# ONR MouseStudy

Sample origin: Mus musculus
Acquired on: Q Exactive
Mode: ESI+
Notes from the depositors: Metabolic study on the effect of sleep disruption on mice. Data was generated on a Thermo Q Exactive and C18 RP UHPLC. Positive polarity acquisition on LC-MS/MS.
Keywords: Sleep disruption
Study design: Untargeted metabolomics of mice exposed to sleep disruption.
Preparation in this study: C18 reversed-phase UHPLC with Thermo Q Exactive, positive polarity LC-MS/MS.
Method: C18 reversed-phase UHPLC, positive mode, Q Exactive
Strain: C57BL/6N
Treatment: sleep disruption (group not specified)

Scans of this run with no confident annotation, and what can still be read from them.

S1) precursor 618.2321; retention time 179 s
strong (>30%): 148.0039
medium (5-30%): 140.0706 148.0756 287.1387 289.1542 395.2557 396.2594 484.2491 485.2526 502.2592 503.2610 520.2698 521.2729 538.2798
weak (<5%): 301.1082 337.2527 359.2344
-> [M+Na]+ of C26H45NO10S2; a weak lead is 3-Sulfocholyltaurine, CC(CCC(=O)NCCS(=O)(=O)O)C1CCC2C3C(O)CC4CC(OS(=O)(=O)O)CCC4(C)C3CC(O)C12C or something close to it. Class: Steroids and steroid derivatives.
Assigned peaks: 140.0706: C7H10NO2+; 148.0756: C9H10NO+; 520.2698: C26H43NNaO6S+ (loss of H2O4S); 538.2798: C26H45NNaO7S+ (loss of SO3)
Chance of each structure for C26H45NO10S2 [M+Na]+: 3-Sulfocholyltaurine, CC(CCC(=O)NCCS(=O)(=O)O)C1CCC2C3C(O)CC4CC(OS(=O)(=O)O)CCC4(C)C3CC(O)C12C, p=0.14; CC(CCC(=O)NCCS(=O)(=O)O)C1CCC2C3C(OS(=O)(=O)O)CC4CC(O)CCC4(C)C3CC(O)C12C, p=0.09; CC(CCC(=O)NCCS(=O)(=O)O)C1CCC2C3C(OS(=O)(=O)O)C(O)C4CC(O)CCC4(C)C3CCC12C, p=0.07; none of these, p=0.70

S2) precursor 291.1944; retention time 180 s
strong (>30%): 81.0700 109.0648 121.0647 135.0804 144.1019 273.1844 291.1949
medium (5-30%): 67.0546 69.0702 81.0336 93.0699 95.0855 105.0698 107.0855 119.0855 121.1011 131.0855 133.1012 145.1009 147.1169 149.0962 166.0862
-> Precursor loses H2O to 273.1844. Fragments with one fitting formula: 145.1009 C11H13+, 131.0855 C10H11+, 119.0855 C9H11+, 107.0855 C8H11+, 105.0698 C8H9+, 95.0855 C7H11+, 93.0699 C7H9+, 81.0700 C6H9+, 69.0702 C5H9+, 67.0546 C5H7+. Formula: undetermined. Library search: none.

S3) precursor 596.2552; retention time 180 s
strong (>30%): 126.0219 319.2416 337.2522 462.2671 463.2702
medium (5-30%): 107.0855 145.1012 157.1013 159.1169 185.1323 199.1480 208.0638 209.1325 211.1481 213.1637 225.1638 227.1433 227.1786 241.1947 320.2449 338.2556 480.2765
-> [M+H]+ of C26H45NO10S2; a weak lead is 3-Sulfocholyltaurine, CC(CCC(=O)NCCS(=O)(=O)O)C1CCC2C3C(O)CC4CC(OS(=O)(=O)O)CCC4(C)C3CC(O)C12C or something close to it. Class: Steroids and steroid derivatives.
Assigned peaks: 107.0855: C8H11+; 126.0219: C2H8NO3S+; 145.1012: C11H13+; 157.1013: C12H13+; 159.1169: C12H15+; 185.1323: C14H17+; 199.1480: C15H19+; 208.0638: C7H14NO4S+; 209.1325: C16H17+; 211.1481: C16H19+; 213.1637: C16H21+; 225.1638: C17H21+; 227.1433: C16H19O+; 227.1786: C17H23+; 241.1947: C18H25+; 319.2416: C24H31+; 337.2522: C24H33O+; 462.2671: C22H40NO9+ (loss of C4H6OS2)
Chance of each structure for C26H45NO10S2 [M+H]+: 3-Sulfocholyltaurine, CC(CCC(=O)NCCS(=O)(=O)O)C1CCC2C3C(O)CC4CC(OS(=O)(=O)O)CCC4(C)C3CC(O)C12C, p=0.40; CC(CCC(=O)NCCS(=O)(=O)O)C1CCC2C3C(OS(=O)(=O)O)CC4CC(O)CCC4(C)C3CC(O)C12C, p=0.13; CC(CCC(=O)NCCS(=O)(=O)O)C1CCC2C3C(OS(=O)(=O)O)C(O)C4CC(O)CCC4(C)C3CCC12C, p=0.06; none of these, p=0.41

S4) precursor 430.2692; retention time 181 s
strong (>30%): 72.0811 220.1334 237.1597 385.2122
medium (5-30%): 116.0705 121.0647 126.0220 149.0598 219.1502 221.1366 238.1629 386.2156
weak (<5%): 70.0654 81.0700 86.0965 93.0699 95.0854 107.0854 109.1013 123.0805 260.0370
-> Precursor loses C2H7N to 385.2122. Fragments with one fitting formula: 116.0705 C5H10NO2+, 72.0811 C4H10N+. Candidate ion formulas, none certain: C24H36N3O4+ (score 0.13, explains 87%). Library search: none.

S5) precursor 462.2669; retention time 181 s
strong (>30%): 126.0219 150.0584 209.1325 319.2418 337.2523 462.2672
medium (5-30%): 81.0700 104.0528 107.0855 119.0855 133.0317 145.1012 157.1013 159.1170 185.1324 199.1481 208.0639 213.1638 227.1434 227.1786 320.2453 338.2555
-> Best ion formula, uncertain: C26H40NO4S+.
Assigned peaks: 81.0700: C6H9+; 104.0528: C4H10NS+; 107.0855: C8H11+; 119.0855: C9H11+; 126.0219: C2H8NO3S+; 133.0317: C5H9O2S+; 145.1012: C11H13+; 150.0584: C5H12NO2S+; 157.1013: C12H13+; 159.1170: C12H15+; 185.1324: C14H17+; 199.1481: C15H19+; 208.0639: C7H14NO4S+; 209.1325: C16H17+; 213.1638: C16H21+; 227.1434: C16H19O+; 227.1786: C17H23+; 319.2418: C24H31+ (loss of C2H9NO4S); 337.2523: C24H33O+ (loss of C2H7NO3S); 462.2672: C26H40NO4S+ precursor

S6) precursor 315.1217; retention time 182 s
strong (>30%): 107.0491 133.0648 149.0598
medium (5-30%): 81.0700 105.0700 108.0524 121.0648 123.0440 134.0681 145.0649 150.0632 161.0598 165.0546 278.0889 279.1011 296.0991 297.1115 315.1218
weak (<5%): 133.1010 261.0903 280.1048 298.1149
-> Ion C18H19O5+, likely [M+H]+ of C18H18O5; structure open.
Assigned peaks: 81.0700: C6H9+; 105.0700: C8H9+; 107.0491: C7H7O+; 121.0648: C8H9O+ (loss of C10H10O4); 123.0440: C7H7O2+ (loss of C11H12O3); 133.0648: C9H9O+ (loss of C9H10O4); 145.0649: C10H9O+ (loss of C8H10O4); 149.0598: C9H9O2+ (loss of C9H10O3); 161.0598: C10H9O2+ (loss of C8H10O3); 165.0546: C9H9O3+ (loss of C9H10O2); 261.0903: C18H13O2+ (loss of 3 H2O); 279.1011: C18H15O3+ (loss of 2 H2O); 297.1115: C18H17O4+ (loss of H2O); 315.1218: C18H19O5+ precursor
Chance of each structure for C18H18O5 [M+H]+: 4-Hydroxyenterolactone, O=C1OCC(Cc2cccc(O)c2)C1Cc1ccc(O)c(O)c1, p=0.23; 4'-Hydroxyenterolactone, O=C1OCC(Cc2ccc(O)c(O)c2)C1Cc1cccc(O)c1, p=0.20; 5-Hydroxyenterolactone, O=C1OCC(Cc2cccc(O)c2)C1Cc1cc(O)cc(O)c1, p=0.06; 2'-Hydroxyenterolactone, O=C1OCC(Cc2cccc(O)c2O)C1Cc1cccc(O)c1, p=0.05; none of these, p=0.46

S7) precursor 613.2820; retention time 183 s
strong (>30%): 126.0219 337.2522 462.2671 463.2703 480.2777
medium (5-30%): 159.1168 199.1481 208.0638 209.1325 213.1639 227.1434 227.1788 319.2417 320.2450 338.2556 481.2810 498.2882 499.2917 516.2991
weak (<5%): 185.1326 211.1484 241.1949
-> [M+NH4]+ of C26H45NO10S2; a weak lead is 3-Sulfocholyltaurine, CC(CCC(=O)NCCS(=O)(=O)O)C1CCC2C3C(O)CC4CC(OS(=O)(=O)O)CCC4(C)C3CC(O)C12C or something close to it. Class: Steroids and steroid derivatives.
Assigned peaks: 126.0219: C2H8NO3S+; 159.1168: C12H15+; 199.1481: C15H19+; 208.0638: C7H14NO4S+; 211.1484: C16H19+; 213.1639: C16H21+; 227.1434: C16H19O+; 227.1788: C17H23+; 241.1949: C18H25+; 462.2671: C22H40NO9+ (loss of C4H9NOS2); 480.2777: C22H42NO10+ (loss of C4H7NS2); 516.2991: C26H46NO7S+ (loss of H3NO3S)
Chance of each structure for C26H45NO10S2 [M+NH4]+: 3-Sulfocholyltaurine, CC(CCC(=O)NCCS(=O)(=O)O)C1CCC2C3C(O)CC4CC(OS(=O)(=O)O)CCC4(C)C3CC(O)C12C, p=0.28; CC(CCC(=O)NCCS(=O)(=O)O)C1CCC2C3C(OS(=O)(=O)O)CC4CC(O)CCC4(C)C3CC(O)C12C, p=0.14; CC(CCC(=O)NCCS(=O)(=O)O)C1CCC2C3C(O)CC4CC(O)CCC4(C)C3CC(OS(=O)(=O)O)C12C (in silico), p=0.03; none of these, p=0.55

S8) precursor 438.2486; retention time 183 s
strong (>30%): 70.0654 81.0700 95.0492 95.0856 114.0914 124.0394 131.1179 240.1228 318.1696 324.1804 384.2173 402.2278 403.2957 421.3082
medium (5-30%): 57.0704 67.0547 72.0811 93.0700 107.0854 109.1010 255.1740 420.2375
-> Ion C23H36NO7+, likely [M+H]+ of C23H35NO7; structure open.
Assigned peaks: 57.0704: C4H9+; 67.0547: C5H7+; 70.0654: C4H8N+; 72.0811: C4H10N+; 81.0700: C6H9+; 93.0700: C7H9+; 95.0492: C6H7O+; 95.0856: C7H11+; 107.0854: C8H11+; 109.1010: C8H13+; 114.0914: C6H12NO+; 124.0394: C6H6NO2+; 240.1228: C12H18NO4+ (loss of C11H18O3); 255.1740: C18H23O+ (loss of C5H13NO6); 318.1696: C18H24NO4+ (loss of C5H12O3); 324.1804: C17H26NO5+ (loss of C6H10O2); 384.2173: C23H30NO4+ (loss of 3 H2O); 402.2278: C23H32NO5+ (loss of 2 H2O); 420.2375: C23H34NO6+ (loss of H2O)

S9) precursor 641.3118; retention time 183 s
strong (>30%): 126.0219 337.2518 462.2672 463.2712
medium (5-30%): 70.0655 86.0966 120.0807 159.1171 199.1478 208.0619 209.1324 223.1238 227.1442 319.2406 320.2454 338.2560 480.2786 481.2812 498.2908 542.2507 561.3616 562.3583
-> Fragments with one fitting formula: 159.1171 C12H15+, 120.0807 C8H10N+, 86.0966 C5H12N+, 70.0655 C4H8N+. Often a marker: 86.0966 (leucine or isoleucine immonium); isomers are possible. Formula: undetermined. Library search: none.

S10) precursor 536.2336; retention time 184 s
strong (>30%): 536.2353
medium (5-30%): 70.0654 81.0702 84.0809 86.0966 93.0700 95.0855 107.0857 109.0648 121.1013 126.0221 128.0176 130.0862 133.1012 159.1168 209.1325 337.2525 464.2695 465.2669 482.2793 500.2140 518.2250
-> Precursor loses H2O to 518.2250, 2 H2O to 500.2140. Fragments with one fitting formula: 159.1168 C12H15+, 107.0857 C8H11+, 95.0855 C7H11+, 93.0700 C7H9+, 86.0966 C5H12N+, 84.0809 C5H10N+, 81.0702 C6H9+, 70.0654 C4H8N+. Often a marker: 84.0809 (lysine or pipecolate immonium), 70.0654 (proline immonium); isomers are possible. Formula: undetermined. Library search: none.

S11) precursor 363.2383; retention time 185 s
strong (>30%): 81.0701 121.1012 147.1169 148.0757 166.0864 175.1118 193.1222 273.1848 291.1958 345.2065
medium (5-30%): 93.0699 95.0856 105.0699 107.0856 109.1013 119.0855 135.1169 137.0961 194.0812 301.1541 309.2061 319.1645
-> Ion C18H35O7+, likely [M+H]+ of C18H34O7; structure open. A better scan would help confirm this.
Assigned peaks: 81.0701: C6H9+; 93.0699: C7H9+; 95.0856: C7H11+; 105.0699: C8H9+; 107.0856: C8H11+; 109.1013: C8H13+; 119.0855: C9H11+; 135.1169: C10H15+; 137.0961: C9H13O+; 175.1118: C12H15O+ (loss of C6H20O6); 193.1222: C12H17O2+ (loss of C6H18O5); 273.1848: C18H25O2+ (loss of H10O5); 291.1958: C18H27O3+ (loss of H8O4); 309.2061: C18H29O4+ (loss of 3 H2O)

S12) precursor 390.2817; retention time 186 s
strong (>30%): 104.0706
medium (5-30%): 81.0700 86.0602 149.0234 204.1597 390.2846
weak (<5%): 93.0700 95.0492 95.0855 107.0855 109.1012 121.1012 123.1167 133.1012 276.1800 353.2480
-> Best ion formula, uncertain: C20H40NO6+. A better scan would help confirm this.
Assigned peaks: 81.0700: C6H9+; 95.0855: C7H11+; 107.0855: C8H11+; 109.1012: C8H13+; 123.1167: C9H15+; 149.0234: C8H5O3+; 204.1597: C10H22NO3+ (loss of C10H18O3); 390.2846: C20H40NO6+ precursor

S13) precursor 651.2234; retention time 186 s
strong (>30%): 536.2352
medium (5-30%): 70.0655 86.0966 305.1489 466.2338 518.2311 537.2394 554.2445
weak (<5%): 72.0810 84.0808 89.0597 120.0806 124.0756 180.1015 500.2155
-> Fragments with one fitting formula: 86.0966 C5H12N+, 70.0655 C4H8N+. Formula: undetermined. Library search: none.

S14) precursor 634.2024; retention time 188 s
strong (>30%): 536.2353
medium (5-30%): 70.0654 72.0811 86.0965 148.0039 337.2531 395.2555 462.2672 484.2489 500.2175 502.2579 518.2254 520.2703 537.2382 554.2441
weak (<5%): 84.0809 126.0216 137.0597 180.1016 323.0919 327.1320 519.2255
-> Fragments with one fitting formula: 86.0965 C5H12N+, 72.0811 C4H10N+, 70.0654 C4H8N+. Formula: undetermined. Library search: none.

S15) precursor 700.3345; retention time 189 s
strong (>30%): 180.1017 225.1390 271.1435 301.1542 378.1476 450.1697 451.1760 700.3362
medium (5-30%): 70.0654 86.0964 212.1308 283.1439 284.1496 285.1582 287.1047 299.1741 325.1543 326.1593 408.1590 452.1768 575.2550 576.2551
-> Fragments with one fitting formula: 86.0964 C5H12N+, 70.0654 C4H8N+. Often a marker: 86.0964 (leucine or isoleucine immonium), 70.0654 (proline immonium); isomers are possible. Formula: undetermined. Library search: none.

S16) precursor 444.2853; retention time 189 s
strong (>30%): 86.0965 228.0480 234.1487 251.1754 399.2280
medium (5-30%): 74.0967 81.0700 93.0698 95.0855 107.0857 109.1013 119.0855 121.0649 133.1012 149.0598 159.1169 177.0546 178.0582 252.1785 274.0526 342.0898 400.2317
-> Precursor loses C2H7N to 399.2280. Fragments with one fitting formula: 159.1169 C12H15+, 119.0855 C9H11+, 109.1013 C8H13+, 107.0857 C8H11+, 95.0855 C7H11+, 93.0698 C7H9+, 86.0965 C5H12N+, 81.0700 C6H9+, 74.0967 C4H12N+. Often a marker: 86.0965 (leucine or isoleucine immonium); isomers are possible. Formula: undetermined. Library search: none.

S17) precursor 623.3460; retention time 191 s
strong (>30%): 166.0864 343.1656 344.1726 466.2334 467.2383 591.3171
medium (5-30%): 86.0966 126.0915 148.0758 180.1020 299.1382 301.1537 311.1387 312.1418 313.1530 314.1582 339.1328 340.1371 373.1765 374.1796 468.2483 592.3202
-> Best ion formula, uncertain: C34H47N4O7+. A better scan would help confirm this.
Assigned peaks: 86.0966: C5H12N+; 126.0915: C7H12NO+; 148.0758: C9H10NO+; 166.0864: C9H12NO2+; 180.1020: C10H14NO2+; 299.1382: C17H19N2O3+; 301.1537: C17H21N2O3+; 311.1387: C18H19N2O3+; 312.1418: C13H20N4O5+•; 313.1530: C18H21N2O3+; 339.1328: C19H19N2O4+; 343.1656: C19H23N2O4+; 373.1765: C20H25N2O5+; 374.1796: C15H26N4O7+•; 466.2334: C26H32N3O5+ (loss of C8H15NO2); 468.2483: C26H34N3O5+ (loss of C8H13NO2); 591.3171: C33H43N4O6+ (loss of CH4O)

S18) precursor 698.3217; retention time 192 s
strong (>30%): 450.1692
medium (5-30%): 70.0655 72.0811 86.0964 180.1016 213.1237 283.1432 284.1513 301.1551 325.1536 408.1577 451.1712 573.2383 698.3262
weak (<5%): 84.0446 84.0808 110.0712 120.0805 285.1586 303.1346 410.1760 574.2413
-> Ion C35H48N5O8S+, likely [M+H]+ of C35H47N5O8S; structure open. A better scan would help confirm this.
Assigned peaks: 70.0655: C4H8N+; 72.0811: C4H10N+; 84.0808: C5H10N+; 86.0964: C5H12N+; 120.0805: C8H10N+; 180.1016: C10H14NO2+; 213.1237: C10H17N2O3+; 450.1692: C21H28N3O6S+; 698.3262: C35H48N5O8S+ precursor

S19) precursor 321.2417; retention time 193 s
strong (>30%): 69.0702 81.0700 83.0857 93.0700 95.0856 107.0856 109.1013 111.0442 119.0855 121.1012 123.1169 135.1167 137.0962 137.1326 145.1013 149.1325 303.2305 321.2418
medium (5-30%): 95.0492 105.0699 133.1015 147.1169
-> Precursor loses H2O to 303.2305. Fragments with one fitting formula: 149.1325 C11H17+, 145.1013 C11H13+, 137.1326 C10H17+, 135.1167 C10H15+, 123.1169 C9H15+, 119.0855 C9H11+, 109.1013 C8H13+, 107.0856 C8H11+, 105.0699 C8H9+, 95.0856 C7H11+, 93.0700 C7H9+, 83.0857 C6H11+, 81.0700 C6H9+, 69.0702 C5H9+. Formula: undetermined. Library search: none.

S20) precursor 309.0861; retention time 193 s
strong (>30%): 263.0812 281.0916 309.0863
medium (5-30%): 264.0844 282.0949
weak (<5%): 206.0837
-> Likely Flazin, O=C(O)c1cc2c([nH]c3ccccc32)c(-c2ccc(CO)o2)n1 (C17H12N2O4, [M+H]+).
Assigned peaks: 263.0812: C16H11N2O2+ (loss of CH2O2); 281.0916: C16H13N2O3+ (loss of CO); 309.0863: C17H13N2O4+ precursor
Chance of each structure for C17H12N2O4 [M+H]+: Flazin, O=C(O)c1cc2c([nH]c3ccccc32)c(-c2ccc(CO)o2)n1, p=0.75; none of these, p=0.25

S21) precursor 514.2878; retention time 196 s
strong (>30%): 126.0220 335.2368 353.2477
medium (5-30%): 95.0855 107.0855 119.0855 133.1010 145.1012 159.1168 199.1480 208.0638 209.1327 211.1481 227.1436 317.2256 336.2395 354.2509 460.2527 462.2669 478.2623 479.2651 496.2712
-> Fragments with one fitting formula: 159.1168 C12H15+, 145.1012 C11H13+, 119.0855 C9H11+, 107.0855 C8H11+, 95.0855 C7H11+. Formula: undetermined. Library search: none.

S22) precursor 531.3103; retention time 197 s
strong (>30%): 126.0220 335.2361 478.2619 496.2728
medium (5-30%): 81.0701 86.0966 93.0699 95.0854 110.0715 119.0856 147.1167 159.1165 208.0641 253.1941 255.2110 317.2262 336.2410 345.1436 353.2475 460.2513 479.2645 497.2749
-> Best ion formula, uncertain: C26H47N2O7S+. Class: Steroids and steroid derivatives.
Assigned peaks: 81.0701: C6H9+; 86.0966: C5H12N+; 93.0699: C7H9+; 95.0854: C7H11+; 119.0856: C9H11+; 126.0220: C2H8NO3S+; 159.1165: C12H15+; 208.0641: C7H14NO4S+; 253.1941: C19H25+; 255.2110: C19H27+; 460.2513: C26H38NO4S+ (loss of H9NO3); 478.2619: C26H40NO5S+ (loss of 2 H2O + NH3); 496.2728: C26H42NO6S+ (loss of H2O + NH3)
Chance of each structure for C26H43NO7S [M+NH4]+: CC(CCC(=O)NCCS(=O)(=O)O)C1CCC2C3C(=O)C(O)C4CC(O)CCC4(C)C3CCC12C (in silico), p=0.14; none of these, p=0.86
